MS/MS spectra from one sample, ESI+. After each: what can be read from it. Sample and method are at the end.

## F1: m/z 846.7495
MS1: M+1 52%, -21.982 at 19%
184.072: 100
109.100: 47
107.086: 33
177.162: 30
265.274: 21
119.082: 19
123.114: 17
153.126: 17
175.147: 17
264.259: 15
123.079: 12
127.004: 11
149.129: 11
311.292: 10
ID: Small ions: 109.100 C8H13+, 107.086 C8H11+. tR 704 s. Collision energy 65.

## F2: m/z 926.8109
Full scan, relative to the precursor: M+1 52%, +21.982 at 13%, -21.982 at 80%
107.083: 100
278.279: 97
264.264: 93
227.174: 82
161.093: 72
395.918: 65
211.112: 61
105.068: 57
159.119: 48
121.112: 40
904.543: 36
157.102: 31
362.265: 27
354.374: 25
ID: The ion is C59H108NO6+. This scan alone may not settle the call. Much of the strong signal is not assigned to this ion. tR 708 s. Collision energy 72.

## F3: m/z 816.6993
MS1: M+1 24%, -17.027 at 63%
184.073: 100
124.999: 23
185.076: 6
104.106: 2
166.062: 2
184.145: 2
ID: Probably SM 42:1;O2, C47H95N2O6P, as [M+H]+. The selected precursor is its M+1 isotope peak. tR 712 s. Collision energy 63.

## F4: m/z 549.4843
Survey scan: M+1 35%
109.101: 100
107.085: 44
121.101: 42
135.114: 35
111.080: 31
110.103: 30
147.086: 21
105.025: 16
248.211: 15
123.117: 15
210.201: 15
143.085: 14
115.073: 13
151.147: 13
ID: Tentative composition C35H65O4+. tR 712 s. Collision energy 41.

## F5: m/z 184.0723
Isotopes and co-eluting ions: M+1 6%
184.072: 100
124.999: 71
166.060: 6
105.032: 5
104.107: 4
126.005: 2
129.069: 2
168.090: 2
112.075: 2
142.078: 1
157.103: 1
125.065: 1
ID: Losses from the precursor: C3H9N to 124.999. The ion is C5H15NO4P+. This scan alone may not settle the call. tR 713 s. Collision energy 12.

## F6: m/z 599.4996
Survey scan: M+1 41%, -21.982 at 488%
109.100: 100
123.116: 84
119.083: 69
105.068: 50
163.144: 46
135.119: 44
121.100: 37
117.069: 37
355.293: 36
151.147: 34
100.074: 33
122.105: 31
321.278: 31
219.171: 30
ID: Tentative composition C37H68NaO4+. Another ion of the same compound would help confirm this. tR 713 s. Collision energy 45.5.

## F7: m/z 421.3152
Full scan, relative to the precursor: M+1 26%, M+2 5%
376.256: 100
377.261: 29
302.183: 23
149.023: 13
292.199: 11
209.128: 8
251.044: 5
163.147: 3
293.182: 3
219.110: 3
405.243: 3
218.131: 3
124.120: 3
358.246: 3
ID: Losses from the precursor: C2H7N to 376.256. Tentative formulas, best first: C23H41N4O3+ (34% of fragment height). tR 716 s. Collision energy 31.

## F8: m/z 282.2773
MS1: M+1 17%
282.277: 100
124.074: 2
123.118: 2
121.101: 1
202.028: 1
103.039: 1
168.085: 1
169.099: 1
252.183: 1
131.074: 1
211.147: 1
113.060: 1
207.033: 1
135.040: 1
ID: Tentative composition C18H36NO+. tR 716 s. Collision energy 20.

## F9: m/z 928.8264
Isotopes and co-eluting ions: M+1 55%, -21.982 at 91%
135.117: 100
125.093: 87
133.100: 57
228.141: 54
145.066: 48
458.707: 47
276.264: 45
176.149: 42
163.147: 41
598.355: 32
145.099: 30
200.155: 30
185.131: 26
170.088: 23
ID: Tentative composition C59H110NO6+. tR 719 s. Collision energy 72.

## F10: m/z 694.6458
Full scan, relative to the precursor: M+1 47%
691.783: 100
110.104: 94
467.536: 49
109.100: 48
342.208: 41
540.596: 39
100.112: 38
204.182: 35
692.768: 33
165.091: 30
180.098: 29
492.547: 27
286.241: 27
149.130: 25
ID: Tentative composition C47H84NO2+. This scan alone may not settle the call. Much of the strong signal is not assigned to this ion. tR 720 s. Collision energy 53.

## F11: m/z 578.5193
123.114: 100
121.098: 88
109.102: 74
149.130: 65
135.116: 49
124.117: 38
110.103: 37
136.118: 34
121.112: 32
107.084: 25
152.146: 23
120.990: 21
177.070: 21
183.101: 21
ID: The ion is C37H69O4+. The selected precursor is its M+1 isotope peak. tR 720 s. Collision energy 44.

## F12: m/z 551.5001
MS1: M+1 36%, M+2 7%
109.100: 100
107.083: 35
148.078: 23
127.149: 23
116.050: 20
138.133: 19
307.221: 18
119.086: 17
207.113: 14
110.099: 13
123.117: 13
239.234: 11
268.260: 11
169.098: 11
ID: Small ions: 123.117 C9H15+, 109.100 C8H13+. tR 722 s. Collision energy 42.

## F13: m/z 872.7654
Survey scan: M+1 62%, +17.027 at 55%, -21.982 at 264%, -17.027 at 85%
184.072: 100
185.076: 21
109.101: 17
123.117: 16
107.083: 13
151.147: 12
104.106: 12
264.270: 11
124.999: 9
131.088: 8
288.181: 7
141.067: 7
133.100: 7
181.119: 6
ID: Small ions: 151.147 C11H19+, 109.101 C8H13+, 104.106 C5H14NO+. tR 725 s. Collision energy 67.

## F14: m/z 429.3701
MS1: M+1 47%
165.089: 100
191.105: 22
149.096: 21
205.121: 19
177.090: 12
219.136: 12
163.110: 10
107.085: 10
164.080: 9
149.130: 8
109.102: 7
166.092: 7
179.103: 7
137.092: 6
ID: Tentative composition C29H49O2+. This spectrum alone may not be enough to confirm it. tR 726 s. Collision energy 32.

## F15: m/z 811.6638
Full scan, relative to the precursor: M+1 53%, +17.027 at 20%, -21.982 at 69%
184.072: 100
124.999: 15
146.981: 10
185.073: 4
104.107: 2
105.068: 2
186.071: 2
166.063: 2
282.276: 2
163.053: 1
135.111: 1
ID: Assigned ions: 184.072 C5H15NO4P+, 124.999 C2H6O4P+. A weak lead: SM 42:3;O2, C47H91N2O6P, [M+H]+. tR 732 s. Collision energy 62.

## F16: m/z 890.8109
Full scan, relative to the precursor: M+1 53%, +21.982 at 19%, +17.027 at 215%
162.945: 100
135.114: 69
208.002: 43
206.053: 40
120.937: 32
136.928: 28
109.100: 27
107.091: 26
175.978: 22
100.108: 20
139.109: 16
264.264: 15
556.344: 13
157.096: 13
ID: Tentative composition C56H108NO6+. Much of the strong signal is not assigned to this ion. tR 732 s. Collision energy 68.8.

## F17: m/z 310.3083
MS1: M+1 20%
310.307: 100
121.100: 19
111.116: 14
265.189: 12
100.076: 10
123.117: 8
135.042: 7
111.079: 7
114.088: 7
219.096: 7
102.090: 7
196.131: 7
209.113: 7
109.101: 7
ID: Tentative composition C20H40NO+. Possibly formed in the source. tR 733 s. Collision energy 22.

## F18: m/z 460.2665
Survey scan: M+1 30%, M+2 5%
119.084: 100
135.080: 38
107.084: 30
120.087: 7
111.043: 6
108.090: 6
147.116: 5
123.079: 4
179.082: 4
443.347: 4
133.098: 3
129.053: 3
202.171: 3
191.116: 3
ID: Fragments: 135.080 C9H11O+, 119.084 C9H11+. Tentative composition C26H38NO6+. tR 733 s. Collision energy 34.

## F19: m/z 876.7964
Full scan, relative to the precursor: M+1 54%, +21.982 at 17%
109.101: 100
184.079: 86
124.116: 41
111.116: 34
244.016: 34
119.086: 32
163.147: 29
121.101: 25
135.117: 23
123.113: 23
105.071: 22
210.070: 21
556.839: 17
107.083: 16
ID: Tentative composition C55H106NO6+. tR 738 s. Collision energy 68.

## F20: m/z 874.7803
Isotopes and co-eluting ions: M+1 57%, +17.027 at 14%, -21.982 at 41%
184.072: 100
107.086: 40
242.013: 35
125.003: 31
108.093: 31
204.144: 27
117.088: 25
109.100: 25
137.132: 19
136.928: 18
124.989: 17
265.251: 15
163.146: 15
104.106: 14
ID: Small ions: 137.132 C10H17+, 107.086 C8H11+, 104.106 C5H14NO+. tR 739 s. Collision energy 68.

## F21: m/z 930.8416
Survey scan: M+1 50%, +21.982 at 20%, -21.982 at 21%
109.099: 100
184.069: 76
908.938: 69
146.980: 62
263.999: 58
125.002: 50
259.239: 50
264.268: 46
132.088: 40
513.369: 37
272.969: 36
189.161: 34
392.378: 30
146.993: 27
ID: Tentative composition C59H112NO6+. Much of the strong signal is not assigned to this ion. tR 741 s. Collision energy 72.

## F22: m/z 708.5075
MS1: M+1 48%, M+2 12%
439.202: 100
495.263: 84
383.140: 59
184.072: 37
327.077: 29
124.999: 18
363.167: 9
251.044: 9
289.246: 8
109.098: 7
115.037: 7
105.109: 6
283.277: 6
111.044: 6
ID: Small ions: 111.044 C6H7O2+. tR 742 s. Collision energy 54.

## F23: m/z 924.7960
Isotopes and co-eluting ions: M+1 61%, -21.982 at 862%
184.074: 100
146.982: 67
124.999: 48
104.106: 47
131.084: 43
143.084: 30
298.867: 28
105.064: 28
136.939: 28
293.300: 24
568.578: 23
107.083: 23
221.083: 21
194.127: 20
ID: Small ions: 143.084 C11H11+, 104.106 C5H14NO+. tR 742 s. Collision energy 72.

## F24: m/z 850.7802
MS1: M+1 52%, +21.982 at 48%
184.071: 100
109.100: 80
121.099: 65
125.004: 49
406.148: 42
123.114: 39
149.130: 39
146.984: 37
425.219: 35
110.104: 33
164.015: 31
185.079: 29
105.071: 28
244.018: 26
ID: Small ions: 109.100 C8H13+. tR 743 s. Collision energy 65.6.

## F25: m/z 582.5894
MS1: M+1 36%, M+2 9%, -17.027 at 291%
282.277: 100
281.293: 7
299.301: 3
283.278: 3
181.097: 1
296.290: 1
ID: Tentative composition C36H76N3O2+. tR 748 s. Collision energy 44.
Ranked candidates for C36H72N2O2 [M+NH4]+: N-[2-(hexadecanoylamino)ethyl]octadecanamide, CCCCCCCCCCCCCCCCCC(=O)NCCNC(=O)CCCCCCCCCCCCCCC: 43%; not listed: 57%

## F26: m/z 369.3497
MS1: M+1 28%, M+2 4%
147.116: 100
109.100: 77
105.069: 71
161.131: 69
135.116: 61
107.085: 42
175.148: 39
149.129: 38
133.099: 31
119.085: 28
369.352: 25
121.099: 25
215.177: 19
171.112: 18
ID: The ion is C27H45+. This scan alone may not settle the call. tR 755 s. Collision energy 27.

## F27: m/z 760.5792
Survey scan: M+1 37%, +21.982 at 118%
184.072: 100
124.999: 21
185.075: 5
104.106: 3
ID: Main product ions: 184.072 C5H15NO4P+, 124.999 C2H6O4P+. Likely formula C42H82NO8P ([M+H]+, ion C42H83NO8P+). tR 759 s. Collision energy 58.

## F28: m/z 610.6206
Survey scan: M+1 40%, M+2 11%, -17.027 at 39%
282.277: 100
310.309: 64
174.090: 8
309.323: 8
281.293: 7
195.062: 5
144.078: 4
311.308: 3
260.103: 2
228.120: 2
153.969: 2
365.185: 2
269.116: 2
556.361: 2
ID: Tentative formulas, best first: C38H80N3O2+ (57% of fragment height). Under C38H80N3O2+: fragments: 310.309 C20H40NO+, 309.323 C20H41N2+, 282.277 C18H36NO+. tR 759 s. Collision energy 46.

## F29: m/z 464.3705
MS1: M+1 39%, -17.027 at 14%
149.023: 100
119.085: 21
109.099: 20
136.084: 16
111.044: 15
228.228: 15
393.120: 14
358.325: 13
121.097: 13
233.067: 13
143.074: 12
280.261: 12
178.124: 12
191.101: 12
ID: Tentative composition C28H50NO4+. tR 763 s. Collision energy 35.

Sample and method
Organism or sample type: Homo sapiens
Mass spectrometer: Agilent 6550 QTOF
Run details: method: RPLC positive mode; clinical group: unexplained infertility; material: follicular fluid; sample source: Follicular fluid; fertility status: UI
Study: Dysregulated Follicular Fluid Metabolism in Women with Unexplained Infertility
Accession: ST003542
